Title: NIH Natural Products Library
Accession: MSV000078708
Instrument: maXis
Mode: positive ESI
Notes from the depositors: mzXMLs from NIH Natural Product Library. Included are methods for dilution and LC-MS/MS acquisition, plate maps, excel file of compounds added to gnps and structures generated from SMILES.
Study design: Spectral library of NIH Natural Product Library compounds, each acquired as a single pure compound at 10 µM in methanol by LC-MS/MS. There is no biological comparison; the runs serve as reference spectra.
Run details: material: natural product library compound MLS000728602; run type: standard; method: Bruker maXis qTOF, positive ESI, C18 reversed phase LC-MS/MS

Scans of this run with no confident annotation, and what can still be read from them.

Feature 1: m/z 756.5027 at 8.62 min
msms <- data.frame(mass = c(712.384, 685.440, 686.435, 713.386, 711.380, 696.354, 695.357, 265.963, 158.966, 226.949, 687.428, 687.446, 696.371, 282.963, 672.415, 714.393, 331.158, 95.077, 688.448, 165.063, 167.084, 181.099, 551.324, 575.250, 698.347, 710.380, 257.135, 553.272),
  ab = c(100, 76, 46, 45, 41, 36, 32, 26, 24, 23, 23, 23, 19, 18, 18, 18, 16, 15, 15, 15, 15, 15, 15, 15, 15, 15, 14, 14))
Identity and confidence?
Mass differences fit C5H8 to 688.448.

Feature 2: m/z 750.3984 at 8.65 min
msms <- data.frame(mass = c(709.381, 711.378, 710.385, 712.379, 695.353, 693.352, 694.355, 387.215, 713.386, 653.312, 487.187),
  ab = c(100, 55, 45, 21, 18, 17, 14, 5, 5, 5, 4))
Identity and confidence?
Formula candidates: C46H56NO8+ (92% of fragment height).

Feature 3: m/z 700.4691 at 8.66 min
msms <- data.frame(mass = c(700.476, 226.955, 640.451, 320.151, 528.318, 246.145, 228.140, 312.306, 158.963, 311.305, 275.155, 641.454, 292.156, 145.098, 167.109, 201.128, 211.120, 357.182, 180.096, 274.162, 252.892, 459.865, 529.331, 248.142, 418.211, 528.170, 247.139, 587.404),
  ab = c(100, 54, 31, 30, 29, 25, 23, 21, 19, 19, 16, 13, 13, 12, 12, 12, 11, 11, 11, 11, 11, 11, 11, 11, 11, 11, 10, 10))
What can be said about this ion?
Mass differences fit C2H4O2 to 640.451.
